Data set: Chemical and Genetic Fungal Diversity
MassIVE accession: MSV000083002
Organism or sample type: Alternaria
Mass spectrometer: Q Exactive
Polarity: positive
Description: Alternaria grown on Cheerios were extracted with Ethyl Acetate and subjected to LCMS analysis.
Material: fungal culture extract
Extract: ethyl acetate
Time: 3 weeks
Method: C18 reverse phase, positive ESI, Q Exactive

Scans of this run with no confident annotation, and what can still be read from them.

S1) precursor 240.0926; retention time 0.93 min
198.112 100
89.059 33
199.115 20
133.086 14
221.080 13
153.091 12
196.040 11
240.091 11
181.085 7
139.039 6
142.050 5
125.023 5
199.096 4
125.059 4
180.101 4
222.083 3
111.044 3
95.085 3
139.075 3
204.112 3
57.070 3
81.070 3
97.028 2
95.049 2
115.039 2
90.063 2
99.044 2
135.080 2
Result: No annotation.

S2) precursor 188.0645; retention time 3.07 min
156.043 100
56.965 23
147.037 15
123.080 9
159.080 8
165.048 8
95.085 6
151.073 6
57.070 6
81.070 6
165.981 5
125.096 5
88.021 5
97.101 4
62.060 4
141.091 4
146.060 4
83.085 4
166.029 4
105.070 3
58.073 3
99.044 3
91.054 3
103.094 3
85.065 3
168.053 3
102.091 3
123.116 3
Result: Unassigned.

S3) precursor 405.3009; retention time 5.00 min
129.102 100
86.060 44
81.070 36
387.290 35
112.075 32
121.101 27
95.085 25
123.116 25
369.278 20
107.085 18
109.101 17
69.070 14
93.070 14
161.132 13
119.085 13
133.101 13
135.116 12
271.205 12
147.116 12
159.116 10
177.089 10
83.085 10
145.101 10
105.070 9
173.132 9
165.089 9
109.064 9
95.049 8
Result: Precursor loses H2O to 387.290. Low-mass fragments fit 173.132 C13H17+, 161.132 C12H17+, 159.116 C12H15+, 147.116 C11H15+, 145.101 C11H13+, 135.116 C10H15+, 133.101 C10H13+, 129.102 C6H13N2O+, 123.116 C9H15+, 121.101 C9H13+, 119.085 C9H11+, 112.075 C6H10NO+, 109.101 C8H13+, 109.064 C7H9O+, 107.085 C8H11+, 105.070 C8H9+, 95.085 C7H11+, 95.049 C6H7O+, 93.070 C7H9+, 86.060 C4H8NO+, 83.085 C6H11+, 81.070 C6H9+, 69.070 C5H9+.

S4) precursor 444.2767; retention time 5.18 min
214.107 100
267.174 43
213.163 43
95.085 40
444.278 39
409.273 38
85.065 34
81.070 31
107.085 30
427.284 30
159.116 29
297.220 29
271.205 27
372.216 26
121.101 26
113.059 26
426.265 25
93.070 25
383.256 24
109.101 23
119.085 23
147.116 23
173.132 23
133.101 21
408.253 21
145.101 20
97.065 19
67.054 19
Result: Precursor loses H2O to 426.265. Tentative formulas, best first: C23H42NO5S+ (score 0.63, explains 71%). Top candidate: [M+H]+ of C23H41NO5S. Under C23H42NO5S+: fragment formulas: 426.265 C23H40NO4S+, 297.220 C21H29O+, 214.107 C10H16NO4+, 213.163 C16H21+, 173.132 C13H17+, 159.116 C12H15+, 147.116 C11H15+, 145.101 C11H13+, 133.101 C10H13+, 121.101 C9H13+, 119.085 C9H11+, 113.059 C6H9O2+, 109.101 C8H13+, 107.085 C8H11+, 97.065 C6H9O+, 95.085 C7H11+, 93.070 C7H9+, 85.065 C5H9O+, 81.070 C6H9+, 67.054 C5H7+.

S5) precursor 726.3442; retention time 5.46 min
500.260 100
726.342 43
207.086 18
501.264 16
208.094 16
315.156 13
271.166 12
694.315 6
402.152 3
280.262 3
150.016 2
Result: Tentative formulas, best first: C37H53NNaO12+ (score 0.56, explains 91%). Top candidate: [M+Na]+ of C37H53NO12. Under C37H53NNaO12+: peaks explained: 500.260 C26H39NNaO7+, 315.156 C17H24NaO4+, 271.166 C16H24NaO2+, 208.094 C9H15NNaO3+, 207.086 C8H15O6+.

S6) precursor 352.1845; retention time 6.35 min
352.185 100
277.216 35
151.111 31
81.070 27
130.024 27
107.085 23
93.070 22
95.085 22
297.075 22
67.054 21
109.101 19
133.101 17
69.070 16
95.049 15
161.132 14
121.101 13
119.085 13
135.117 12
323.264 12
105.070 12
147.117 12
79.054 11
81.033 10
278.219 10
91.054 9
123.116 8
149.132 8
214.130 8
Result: Low-mass fragments fit 161.132 C12H17+, 151.111 C10H15O+, 149.132 C11H17+, 147.117 C11H15+, 135.117 C10H15+, 133.101 C10H13+, 123.116 C9H15+, 121.101 C9H13+, 119.085 C9H11+, 109.101 C8H13+, 107.085 C8H11+, 105.070 C8H9+, 95.085 C7H11+, 95.049 C6H7O+, 93.070 C7H9+, 91.054 C7H7+, 81.070 C6H9+, 81.033 C5H5O+, 79.054 C6H7+, 69.070 C5H9+, 67.054 C5H7+. Often a marker: 91.054 (benzyl or tropylium); isomers are possible.

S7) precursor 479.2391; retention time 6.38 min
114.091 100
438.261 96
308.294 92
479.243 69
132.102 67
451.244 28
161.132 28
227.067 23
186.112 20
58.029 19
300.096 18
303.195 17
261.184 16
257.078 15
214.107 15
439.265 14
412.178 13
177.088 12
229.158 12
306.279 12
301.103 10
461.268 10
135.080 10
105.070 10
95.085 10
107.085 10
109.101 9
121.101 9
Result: Precursor loses CO to 451.244. Low-mass fragments fit 161.132 C12H17+, 135.080 C9H11O+, 132.102 C6H14NO2+, 121.101 C9H13+, 114.091 C6H12NO+, 109.101 C8H13+, 107.085 C8H11+, 105.070 C8H9+, 95.085 C7H11+, 58.029 C2H4NO+.

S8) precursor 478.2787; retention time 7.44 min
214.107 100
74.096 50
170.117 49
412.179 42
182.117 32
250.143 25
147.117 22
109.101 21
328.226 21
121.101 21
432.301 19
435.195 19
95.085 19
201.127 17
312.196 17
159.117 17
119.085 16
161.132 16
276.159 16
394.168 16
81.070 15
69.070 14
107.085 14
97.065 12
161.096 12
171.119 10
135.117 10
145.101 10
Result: Tentative formulas, best first: C26H40NO7+ (score 0.51, explains 81%). Under C26H40NO7+: main product ions: 328.226 C21H30NO2+, 312.196 C20H26NO2+, 276.159 C16H22NO3+, 250.143 C14H20NO3+, 214.107 C10H16NO4+, 201.127 C14H17O+, 182.117 C10H16NO2+, 170.117 C9H16NO2+, 161.132 C12H17+, 161.096 C11H13O+, 159.117 C12H15+, 147.117 C11H15+, 145.101 C11H13+, 135.117 C10H15+, 121.101 C9H13+, 119.085 C9H11+, 109.101 C8H13+, 107.085 C8H11+, 97.065 C6H9O+, 95.085 C7H11+, 81.070 C6H9+, 74.096 C4H12N+, 69.070 C5H9+.

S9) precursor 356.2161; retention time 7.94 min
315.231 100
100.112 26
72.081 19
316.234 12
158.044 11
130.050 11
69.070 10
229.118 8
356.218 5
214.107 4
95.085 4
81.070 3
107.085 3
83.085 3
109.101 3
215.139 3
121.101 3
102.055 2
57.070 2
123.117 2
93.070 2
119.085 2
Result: Low-mass fragments fit 158.044 C6H8NO4+, 130.050 C5H8NO3+, 100.112 C6H14N+, 72.081 C4H10N+, 69.070 C5H9+.

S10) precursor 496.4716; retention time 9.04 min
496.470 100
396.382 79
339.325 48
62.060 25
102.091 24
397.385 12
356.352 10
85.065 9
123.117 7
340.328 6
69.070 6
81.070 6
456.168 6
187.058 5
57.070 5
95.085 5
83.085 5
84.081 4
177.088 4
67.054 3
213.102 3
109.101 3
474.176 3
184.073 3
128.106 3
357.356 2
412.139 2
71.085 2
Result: C31H62NO3+; most likely C31H61NO3 as [M+H]+. No structure assigned. (p = 0.89).
Peak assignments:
- m/z 57.070 C4H9+
- m/z 62.060 C2H8NO+
- m/z 67.054 C5H7+
- m/z 69.070 C5H9+
- m/z 81.070 C6H9+
- m/z 83.085 C6H11+
- m/z 84.081 C5H10N+
- m/z 85.065 C5H9O+
- m/z 95.085 C7H11+
- m/z 102.091 C5H12NO+
- m/z 123.117 C9H15+
- m/z 339.325 C22H43O2+
- m/z 356.352 C22H46NO2+
- m/z 396.382 C25H50NO2+
- m/z 496.470 C31H62NO3+ precursor
Ranked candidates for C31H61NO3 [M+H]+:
- 0.15 CCCCCCCCCCCCCCCCCCCC(=O)OCCN1C(C)(C)CC(O)CC1(C)C (in silico)
- 0.85 not listed

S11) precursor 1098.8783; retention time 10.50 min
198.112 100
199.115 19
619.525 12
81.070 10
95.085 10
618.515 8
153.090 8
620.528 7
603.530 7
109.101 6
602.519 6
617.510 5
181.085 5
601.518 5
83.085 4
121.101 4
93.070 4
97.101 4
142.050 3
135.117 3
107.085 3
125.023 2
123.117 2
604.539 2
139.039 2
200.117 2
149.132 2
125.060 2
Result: Low-mass fragments fit 109.101 C8H13+, 95.085 C7H11+, 81.070 C6H9+.

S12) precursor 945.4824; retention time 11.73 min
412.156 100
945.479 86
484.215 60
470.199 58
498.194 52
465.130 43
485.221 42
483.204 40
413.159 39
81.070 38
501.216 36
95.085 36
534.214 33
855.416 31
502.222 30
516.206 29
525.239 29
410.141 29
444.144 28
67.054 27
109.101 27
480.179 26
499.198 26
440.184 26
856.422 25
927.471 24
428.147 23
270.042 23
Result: Precursor loses H2O to 927.471. Low-mass fragments fit 109.101 C8H13+, 95.085 C7H11+, 81.070 C6H9+, 67.054 C5H7+.

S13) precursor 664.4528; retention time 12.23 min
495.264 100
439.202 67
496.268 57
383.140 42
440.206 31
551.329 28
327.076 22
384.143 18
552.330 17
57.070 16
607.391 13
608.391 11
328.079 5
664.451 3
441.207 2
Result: Likely Tris(2,4-di-tert-butylphenyl)phosphate, CC(C)(C)c1ccc(OP(=O)(Oc2ccc(C(C)(C)C)cc2C(C)(C)C)Oc2ccc(C(C)(C)C)cc2C(C)(C)C)c(C(C)(C)C)c1 (C42H63O4P, [M+H]+). Likely class: Organic phosphoric acids and derivatives. What was isolated is the M+1 isotope of that ion. (p = 0.77)
